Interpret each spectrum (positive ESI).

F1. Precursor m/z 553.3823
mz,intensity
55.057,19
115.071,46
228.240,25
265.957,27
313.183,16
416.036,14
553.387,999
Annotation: Ion formula probably C33H54NaO5+. This scan alone may not settle the call. Observed at 3.5 min.

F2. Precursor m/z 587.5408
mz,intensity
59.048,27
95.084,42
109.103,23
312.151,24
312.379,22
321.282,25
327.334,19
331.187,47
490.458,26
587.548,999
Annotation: Ion formula probably C36H72N2NaO2+. Another ion of the same compound would help confirm this. Observed at 3.4 min.

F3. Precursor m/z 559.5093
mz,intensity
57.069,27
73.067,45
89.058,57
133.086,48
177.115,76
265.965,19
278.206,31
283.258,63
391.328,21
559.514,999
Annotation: Small ions: 89.058 C4H9O2+, 57.069 C4H9+. Often a marker: 89.058 (polyethylene glycol unit); isomers are possible. Observed at 3.7 min.

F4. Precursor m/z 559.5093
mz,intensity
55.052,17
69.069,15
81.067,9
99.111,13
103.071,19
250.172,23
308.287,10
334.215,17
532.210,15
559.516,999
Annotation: Ion formula C34H68N2NaO2+; adduct and structure open. Another ion of the same compound would help confirm this. Observed at 3.6 min.

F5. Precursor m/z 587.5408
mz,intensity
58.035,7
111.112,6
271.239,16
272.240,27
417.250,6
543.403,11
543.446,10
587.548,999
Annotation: Ion formula C36H72N2NaO2+; adduct and structure open. Another ion of the same compound would help confirm this. Observed at 3.4 min.

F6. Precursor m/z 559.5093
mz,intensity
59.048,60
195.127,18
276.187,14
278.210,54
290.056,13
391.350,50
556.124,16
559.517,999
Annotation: Ion formula probably C34H68N2NaO2+. Another ion of the same compound would help confirm this. Observed at 3.7 min.

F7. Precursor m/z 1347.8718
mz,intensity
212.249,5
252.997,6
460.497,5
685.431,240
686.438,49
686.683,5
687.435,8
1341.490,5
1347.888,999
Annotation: Ion formula C84H126NaO8P2+; adduct and structure open. Another ion of the same compound would help confirm this. Observed at 3.8 min.

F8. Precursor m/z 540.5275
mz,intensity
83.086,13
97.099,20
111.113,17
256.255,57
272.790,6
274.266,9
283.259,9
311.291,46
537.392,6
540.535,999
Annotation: Ion formula probably C34H70NO3+. This scan alone may not settle the call. Observed at 3.7 min.

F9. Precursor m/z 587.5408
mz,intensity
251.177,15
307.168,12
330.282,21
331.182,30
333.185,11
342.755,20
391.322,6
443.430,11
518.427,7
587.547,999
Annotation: Ion formula C36H72N2NaO2+; adduct and structure open. Another ion of the same compound would help confirm this. Observed at 3.4 min.

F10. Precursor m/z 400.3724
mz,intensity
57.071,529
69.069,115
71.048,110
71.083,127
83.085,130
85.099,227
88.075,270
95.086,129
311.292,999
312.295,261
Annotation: Small ions: 88.075 C4H10NO+, 83.085 C6H11+, 57.071 C4H9+. Observed at 3.4 min.

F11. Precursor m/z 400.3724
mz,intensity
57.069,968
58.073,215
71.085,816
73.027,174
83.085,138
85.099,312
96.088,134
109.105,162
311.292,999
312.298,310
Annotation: Small ions: 73.027 C3H5O2+, 71.085 C5H11+, 57.069 C4H9+. Observed at 3.3 min.

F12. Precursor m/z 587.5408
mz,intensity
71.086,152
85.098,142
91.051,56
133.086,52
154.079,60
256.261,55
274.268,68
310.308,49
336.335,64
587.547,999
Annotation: Ion formula probably C36H72N2NaO2+. Another ion of the same compound would help confirm this. Observed at 3.5 min.

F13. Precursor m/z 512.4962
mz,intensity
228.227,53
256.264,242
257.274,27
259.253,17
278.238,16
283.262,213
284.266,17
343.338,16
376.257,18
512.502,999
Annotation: Ion formula probably C32H66NO3+. This scan alone may not settle the call. Observed at 3.4 min.

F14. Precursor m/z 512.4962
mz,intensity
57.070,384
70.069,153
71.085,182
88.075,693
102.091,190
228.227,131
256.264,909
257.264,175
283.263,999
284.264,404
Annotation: Small ions: 88.075 C4H10NO+, 71.085 C5H11+, 57.070 C4H9+. Observed at 3.4 min.

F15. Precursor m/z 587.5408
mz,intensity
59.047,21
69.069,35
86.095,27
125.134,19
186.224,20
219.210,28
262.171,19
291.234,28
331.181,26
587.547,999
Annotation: Tentatively N-[2-(hexadecanoylamino)ethyl]octadecanamide, CCCCCCCCCCCCCCCCCC(=O)NCCNC(=O)CCCCCCCCCCCCCCC or a related isomer (C36H72N2O2, [M+Na]+). Another ion of the same compound would help confirm this. Observed at 3.4 min.

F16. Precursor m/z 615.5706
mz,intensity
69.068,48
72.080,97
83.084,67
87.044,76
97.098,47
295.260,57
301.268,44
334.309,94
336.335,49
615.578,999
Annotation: Small ions: 87.044 C4H7O2+, 83.084 C6H11+, 72.080 C4H10N+. Observed at 3.7 min.

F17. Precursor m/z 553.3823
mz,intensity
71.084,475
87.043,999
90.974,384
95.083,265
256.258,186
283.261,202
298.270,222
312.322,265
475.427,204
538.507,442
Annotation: Ion formula probably C33H54NaO5+. This scan alone may not settle the call. Observed at 3.5 min.

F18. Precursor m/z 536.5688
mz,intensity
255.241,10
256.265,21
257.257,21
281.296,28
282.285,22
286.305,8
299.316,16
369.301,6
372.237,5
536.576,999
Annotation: Ion formula probably C36H74NO+. This scan alone may not settle the call. Observed at 3.5 min.

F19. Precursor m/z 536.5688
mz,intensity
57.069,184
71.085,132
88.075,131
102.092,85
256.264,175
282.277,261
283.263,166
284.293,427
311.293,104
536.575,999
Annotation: Ion formula probably C36H74NO+. This scan alone may not settle the call. Observed at 3.5 min.
Candidates for C36H73NO [M+H]+, with the chance of each: N-octadecyloctadecanamide, CCCCCCCCCCCCCCCCCCNC(=O)CCCCCCCCCCCCCCCCC, p=21% | CCCCCCCCCCCCCCCCCCNC(=O)CCCCCCCCCCCCCCC(C)C (in silico), p=3% | 16-methyl-N-(16-methylheptadecyl)heptadecanamide, CC(C)CCCCCCCCCCCCCCCNC(=O)CCCCCCCCCCCCCCC(C)C, p=3% | something else, p=73%

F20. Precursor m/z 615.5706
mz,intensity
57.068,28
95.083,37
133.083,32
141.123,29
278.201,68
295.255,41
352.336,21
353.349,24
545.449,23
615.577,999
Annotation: Small ions: 57.068 C4H9+. Observed at 3.7 min.

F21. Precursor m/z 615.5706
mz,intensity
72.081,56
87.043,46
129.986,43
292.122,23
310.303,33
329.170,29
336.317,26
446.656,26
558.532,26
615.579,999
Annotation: Small ions: 87.043 C4H7O2+, 72.081 C4H10N+. Observed at 3.6 min.

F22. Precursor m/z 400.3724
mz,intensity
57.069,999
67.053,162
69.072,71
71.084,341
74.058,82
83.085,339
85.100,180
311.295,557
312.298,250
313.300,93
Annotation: Small ions: 83.085 C6H11+, 71.084 C5H11+, 57.069 C4H9+. Observed at 3.4 min.

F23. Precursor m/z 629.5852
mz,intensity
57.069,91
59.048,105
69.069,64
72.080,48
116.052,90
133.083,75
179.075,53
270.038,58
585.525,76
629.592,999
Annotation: Small ions: 69.069 C5H9+, 59.048 C3H7O+, 57.069 C4H9+. Observed at 3.6 min.

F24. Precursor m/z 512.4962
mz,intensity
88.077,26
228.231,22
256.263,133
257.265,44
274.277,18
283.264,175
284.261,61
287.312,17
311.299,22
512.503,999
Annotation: Ion formula probably C32H66NO3+. This scan alone may not settle the call. Observed at 3.4 min.

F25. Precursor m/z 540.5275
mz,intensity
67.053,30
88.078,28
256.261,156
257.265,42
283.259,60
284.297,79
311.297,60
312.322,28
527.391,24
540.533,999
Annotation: Ion formula probably C34H70NO3+. This scan alone may not settle the call. Observed at 3.6 min.

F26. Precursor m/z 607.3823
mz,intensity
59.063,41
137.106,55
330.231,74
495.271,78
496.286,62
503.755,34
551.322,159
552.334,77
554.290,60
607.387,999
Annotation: Ion formula probably C38H56O4P+. This scan alone may not settle the call. Observed at 3.5 min.

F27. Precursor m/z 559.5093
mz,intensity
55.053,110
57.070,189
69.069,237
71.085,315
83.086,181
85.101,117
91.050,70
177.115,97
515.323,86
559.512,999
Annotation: Ion formula probably C34H68N2NaO2+. Another ion of the same compound would help confirm this. Observed at 3.7 min.

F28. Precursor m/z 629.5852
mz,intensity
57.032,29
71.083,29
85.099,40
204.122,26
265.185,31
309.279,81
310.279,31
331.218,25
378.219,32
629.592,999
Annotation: Small ions: 57.032 C3H5O+. Observed at 3.7 min.

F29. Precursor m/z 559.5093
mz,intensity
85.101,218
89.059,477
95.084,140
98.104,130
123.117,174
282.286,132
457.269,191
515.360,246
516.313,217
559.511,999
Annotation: Ion formula probably C34H68N2NaO2+. Another ion of the same compound would help confirm this. Observed at 3.7 min.

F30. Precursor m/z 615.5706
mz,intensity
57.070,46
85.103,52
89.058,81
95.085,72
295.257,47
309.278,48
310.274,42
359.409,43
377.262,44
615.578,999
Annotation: Small ions: 89.058 C4H9O2+, 57.070 C4H9+. Often a marker: 89.058 (polyethylene glycol unit); isomers are possible. Observed at 3.6 min.

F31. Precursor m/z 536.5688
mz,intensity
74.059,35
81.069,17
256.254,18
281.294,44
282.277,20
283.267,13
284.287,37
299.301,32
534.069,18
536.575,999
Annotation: Ion formula probably C36H74NO+. This scan alone may not settle the call. Observed at 3.5 min.

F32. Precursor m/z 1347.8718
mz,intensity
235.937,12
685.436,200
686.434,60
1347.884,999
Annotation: Ion formula C84H126NaO8P2+; adduct and structure open. Another ion of the same compound would help confirm this. Observed at 3.7 min.

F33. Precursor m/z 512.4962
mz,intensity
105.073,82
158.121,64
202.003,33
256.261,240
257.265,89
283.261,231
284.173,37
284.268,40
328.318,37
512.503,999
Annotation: Ion formula probably C32H66NO3+. This scan alone may not settle the call. Observed at 3.5 min.

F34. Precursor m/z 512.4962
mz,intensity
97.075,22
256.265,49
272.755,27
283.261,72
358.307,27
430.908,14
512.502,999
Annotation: Ion formula probably C32H66NO3+. This scan alone may not settle the call. Observed at 3.5 min.

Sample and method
Species: Antarctic bacteria
Instrument: Agilent QTOF
Study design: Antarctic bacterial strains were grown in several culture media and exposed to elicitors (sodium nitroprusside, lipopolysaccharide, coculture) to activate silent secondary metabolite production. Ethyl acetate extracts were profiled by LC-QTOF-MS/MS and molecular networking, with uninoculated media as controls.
Treatment: untreated control
Medium: SCA
Project: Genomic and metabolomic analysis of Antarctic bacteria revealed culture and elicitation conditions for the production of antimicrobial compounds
